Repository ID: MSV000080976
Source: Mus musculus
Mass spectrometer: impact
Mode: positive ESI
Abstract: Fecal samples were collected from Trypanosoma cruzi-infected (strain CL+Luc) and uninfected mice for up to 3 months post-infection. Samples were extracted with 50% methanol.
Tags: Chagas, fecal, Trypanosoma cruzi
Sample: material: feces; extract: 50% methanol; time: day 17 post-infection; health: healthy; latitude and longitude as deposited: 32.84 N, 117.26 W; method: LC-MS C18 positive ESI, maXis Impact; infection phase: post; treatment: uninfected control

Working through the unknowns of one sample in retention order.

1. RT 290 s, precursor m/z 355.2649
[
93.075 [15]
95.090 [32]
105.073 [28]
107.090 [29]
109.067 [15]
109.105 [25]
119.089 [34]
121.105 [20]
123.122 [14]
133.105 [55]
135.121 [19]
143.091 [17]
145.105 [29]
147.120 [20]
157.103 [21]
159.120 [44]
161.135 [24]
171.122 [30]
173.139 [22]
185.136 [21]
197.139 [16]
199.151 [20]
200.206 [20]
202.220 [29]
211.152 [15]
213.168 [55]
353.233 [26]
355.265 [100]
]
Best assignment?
Tentative composition C24H35O2+. Some main peaks are unassigned, so the spectrum may be mixed.

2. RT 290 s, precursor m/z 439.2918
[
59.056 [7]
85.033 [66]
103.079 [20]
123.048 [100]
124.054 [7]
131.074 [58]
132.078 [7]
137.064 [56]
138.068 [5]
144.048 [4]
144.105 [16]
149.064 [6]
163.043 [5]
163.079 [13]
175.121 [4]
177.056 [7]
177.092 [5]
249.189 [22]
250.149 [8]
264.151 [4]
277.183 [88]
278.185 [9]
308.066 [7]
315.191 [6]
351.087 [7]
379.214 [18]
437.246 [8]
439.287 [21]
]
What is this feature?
Tentative composition C21H43O9+. Another ion of the same compound would help confirm this. Some main peaks are unassigned, so the spectrum may be mixed.

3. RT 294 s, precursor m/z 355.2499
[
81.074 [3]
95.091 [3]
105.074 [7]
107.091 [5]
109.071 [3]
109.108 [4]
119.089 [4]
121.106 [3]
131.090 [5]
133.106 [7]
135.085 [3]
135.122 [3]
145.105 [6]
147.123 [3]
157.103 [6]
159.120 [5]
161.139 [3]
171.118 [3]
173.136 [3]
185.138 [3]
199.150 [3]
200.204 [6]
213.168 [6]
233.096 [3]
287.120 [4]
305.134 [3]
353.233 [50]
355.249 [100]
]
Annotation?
Tentative composition C18H36NaO5+. Another ion of the same compound would help confirm this.

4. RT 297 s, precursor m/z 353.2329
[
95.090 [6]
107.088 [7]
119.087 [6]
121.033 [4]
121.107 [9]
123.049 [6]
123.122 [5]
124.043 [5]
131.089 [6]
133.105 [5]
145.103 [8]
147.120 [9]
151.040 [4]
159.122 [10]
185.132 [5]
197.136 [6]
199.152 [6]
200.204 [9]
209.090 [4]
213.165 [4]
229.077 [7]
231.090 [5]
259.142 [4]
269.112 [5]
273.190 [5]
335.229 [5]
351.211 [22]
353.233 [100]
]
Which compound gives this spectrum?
Tentative composition C20H33O5+.

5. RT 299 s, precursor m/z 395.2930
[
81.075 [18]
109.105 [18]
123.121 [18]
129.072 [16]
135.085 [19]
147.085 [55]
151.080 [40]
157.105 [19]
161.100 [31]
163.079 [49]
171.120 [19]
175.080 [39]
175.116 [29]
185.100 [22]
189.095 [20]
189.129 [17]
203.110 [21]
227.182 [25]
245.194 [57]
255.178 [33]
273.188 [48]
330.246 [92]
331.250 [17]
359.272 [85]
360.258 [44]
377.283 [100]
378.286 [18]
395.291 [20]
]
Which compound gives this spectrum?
Neutral losses: H2O to 377.283, H2O + NH3 to 360.258, 2 H2O to 359.272. No formula scored well. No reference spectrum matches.

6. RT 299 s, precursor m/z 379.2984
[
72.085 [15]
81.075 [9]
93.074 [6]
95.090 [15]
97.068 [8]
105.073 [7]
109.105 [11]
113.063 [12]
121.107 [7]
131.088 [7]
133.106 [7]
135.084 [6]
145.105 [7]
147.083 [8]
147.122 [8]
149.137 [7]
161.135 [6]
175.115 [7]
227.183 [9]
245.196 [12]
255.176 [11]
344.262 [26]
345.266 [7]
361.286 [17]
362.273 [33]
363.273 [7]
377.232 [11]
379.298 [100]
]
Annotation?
Tentative composition C22H39N2O3+.

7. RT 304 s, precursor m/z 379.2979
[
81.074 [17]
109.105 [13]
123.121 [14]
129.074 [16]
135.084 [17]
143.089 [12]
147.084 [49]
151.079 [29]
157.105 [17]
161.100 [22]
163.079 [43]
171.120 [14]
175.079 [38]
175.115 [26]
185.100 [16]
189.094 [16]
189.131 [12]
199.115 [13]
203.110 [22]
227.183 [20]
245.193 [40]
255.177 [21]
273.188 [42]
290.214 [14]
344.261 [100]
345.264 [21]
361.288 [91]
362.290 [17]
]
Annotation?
Tentative composition C22H39N2O3+. Some main peaks are unassigned, so the spectrum may be mixed.

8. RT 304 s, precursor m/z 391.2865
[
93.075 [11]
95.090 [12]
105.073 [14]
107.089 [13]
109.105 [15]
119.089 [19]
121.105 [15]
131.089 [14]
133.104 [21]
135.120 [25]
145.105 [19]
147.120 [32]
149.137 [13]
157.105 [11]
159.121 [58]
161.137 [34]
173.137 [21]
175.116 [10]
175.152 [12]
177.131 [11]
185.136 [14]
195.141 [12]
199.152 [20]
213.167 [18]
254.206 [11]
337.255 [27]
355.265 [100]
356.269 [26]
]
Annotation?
The ion is C24H39O4+. A better scan would help confirm this. Some main peaks are unassigned, so the spectrum may be mixed.

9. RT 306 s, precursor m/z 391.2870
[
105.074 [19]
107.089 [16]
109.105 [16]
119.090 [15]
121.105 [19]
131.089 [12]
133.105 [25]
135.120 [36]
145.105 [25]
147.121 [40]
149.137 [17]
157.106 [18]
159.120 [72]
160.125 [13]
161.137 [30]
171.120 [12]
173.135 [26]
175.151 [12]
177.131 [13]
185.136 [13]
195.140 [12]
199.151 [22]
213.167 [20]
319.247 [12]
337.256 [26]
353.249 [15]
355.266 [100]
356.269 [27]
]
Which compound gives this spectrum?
The ion is C24H39O4+. A better scan would help confirm this. Some main peaks are unassigned, so the spectrum may be mixed.

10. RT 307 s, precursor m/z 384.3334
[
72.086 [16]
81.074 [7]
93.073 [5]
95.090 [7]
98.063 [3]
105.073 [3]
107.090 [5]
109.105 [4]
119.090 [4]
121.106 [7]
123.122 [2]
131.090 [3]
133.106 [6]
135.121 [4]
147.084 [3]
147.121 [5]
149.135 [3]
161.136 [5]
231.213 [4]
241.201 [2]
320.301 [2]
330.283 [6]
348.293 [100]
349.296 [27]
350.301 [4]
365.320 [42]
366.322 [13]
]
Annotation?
No formula scored well. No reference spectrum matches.

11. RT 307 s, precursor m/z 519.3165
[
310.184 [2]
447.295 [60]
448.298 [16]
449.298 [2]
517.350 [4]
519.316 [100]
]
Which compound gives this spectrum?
Ion C24H48NaO10+, likely [M+Na]+ of C24H48O10; structure open. Another ion of the same compound would help confirm this. (p = 0.70)

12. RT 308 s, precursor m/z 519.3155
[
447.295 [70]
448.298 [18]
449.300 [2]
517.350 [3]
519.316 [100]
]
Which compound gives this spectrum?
Ion C24H48NaO10+, likely [M+Na]+ of C24H48O10; structure open. Likely class: Carboxylic acids and derivatives. (p = 0.85).
Ranked candidates for C24H48O10 [M+Na]+: CC(O)COC(C)COC(C)COC(C)COC(C)COC(C)COC(C)COCCC(=O)O (0.22) | CC(O)COC(C)COC(C)COC(C)COC(C)COC(C)COC(C)COC(C)C(=O)O (in silico) (0.04) | CCCCCCCOCCOCCOCCOCCOCCOCCOCCOCCC(=O)O (0.03) | CC(CO)OCC(C)OCC(C)OCC(C)OCC(C)OCC(C)OCC(C)OCCC(=O)O (in silico) (0.03) | other (0.68)

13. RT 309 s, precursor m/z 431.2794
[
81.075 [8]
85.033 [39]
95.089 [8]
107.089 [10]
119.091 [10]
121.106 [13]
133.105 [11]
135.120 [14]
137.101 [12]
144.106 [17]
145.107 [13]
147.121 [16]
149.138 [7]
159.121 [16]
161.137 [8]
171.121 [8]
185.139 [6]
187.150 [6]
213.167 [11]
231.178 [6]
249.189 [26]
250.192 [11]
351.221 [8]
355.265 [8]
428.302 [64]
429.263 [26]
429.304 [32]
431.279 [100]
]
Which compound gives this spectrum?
The ion is C24H40NaO5+. A better scan would help confirm this. Some main peaks are unassigned, so the spectrum may be mixed.

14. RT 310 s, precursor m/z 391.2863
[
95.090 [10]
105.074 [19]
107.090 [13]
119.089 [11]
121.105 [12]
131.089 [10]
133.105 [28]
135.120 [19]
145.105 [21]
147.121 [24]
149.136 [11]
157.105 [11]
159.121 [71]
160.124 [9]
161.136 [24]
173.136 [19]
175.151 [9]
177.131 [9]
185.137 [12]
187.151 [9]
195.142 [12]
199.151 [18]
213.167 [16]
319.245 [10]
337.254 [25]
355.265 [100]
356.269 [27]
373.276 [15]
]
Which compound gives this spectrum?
The ion is C24H39O4+. A better scan would help confirm this. Some main peaks are unassigned, so the spectrum may be mixed.

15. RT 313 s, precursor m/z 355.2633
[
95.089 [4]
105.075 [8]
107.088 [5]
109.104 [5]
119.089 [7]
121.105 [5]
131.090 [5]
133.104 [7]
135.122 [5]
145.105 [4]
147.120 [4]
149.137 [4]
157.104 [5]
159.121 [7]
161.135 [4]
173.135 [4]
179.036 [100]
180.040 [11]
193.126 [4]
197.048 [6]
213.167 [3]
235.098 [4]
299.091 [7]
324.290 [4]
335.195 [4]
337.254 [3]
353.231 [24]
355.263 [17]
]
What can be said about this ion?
Ion C24H35O2+, likely [M+H-2H2O]+ of C24H38O4; structure open. Some main peaks are unassigned, so the spectrum may be mixed.

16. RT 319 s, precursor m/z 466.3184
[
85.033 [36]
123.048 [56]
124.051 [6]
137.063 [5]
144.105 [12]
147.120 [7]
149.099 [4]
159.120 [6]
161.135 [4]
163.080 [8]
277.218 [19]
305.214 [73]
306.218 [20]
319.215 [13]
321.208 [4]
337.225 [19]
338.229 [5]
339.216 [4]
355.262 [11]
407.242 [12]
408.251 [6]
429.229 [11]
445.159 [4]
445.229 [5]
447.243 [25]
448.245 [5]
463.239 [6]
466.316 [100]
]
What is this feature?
Ion C26H44NO6+, likely [M+H]+ of C26H43NO6; structure open.

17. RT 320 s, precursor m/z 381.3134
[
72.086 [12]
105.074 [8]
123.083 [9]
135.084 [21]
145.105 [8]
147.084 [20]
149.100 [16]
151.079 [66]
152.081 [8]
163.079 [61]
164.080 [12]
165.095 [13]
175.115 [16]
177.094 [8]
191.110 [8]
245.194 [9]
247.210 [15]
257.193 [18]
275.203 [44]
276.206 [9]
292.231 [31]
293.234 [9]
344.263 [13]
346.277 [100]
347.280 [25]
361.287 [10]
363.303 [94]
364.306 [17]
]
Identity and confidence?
Tentative composition C22H41N2O3+. A better scan would help confirm this. Some main peaks are unassigned, so the spectrum may be mixed.

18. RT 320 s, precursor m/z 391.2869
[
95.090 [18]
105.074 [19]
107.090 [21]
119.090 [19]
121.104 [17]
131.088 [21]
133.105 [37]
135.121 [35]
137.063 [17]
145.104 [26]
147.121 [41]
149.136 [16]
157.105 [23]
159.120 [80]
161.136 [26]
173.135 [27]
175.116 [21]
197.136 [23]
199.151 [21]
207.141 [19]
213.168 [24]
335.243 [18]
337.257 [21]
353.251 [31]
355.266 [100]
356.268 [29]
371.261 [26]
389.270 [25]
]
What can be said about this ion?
The ion is C24H39O4+. A better scan would help confirm this. Some main peaks are unassigned, so the spectrum may be mixed.

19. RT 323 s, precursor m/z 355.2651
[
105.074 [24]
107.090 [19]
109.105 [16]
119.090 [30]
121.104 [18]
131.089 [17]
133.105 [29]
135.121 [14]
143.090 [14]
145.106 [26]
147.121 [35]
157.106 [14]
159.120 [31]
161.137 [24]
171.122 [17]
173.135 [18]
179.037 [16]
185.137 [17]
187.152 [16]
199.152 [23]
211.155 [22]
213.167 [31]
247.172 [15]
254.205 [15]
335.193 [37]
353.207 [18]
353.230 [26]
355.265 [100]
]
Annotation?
The ion is C24H35O2+. A better scan would help confirm this. Some main peaks are unassigned, so the spectrum may be mixed.
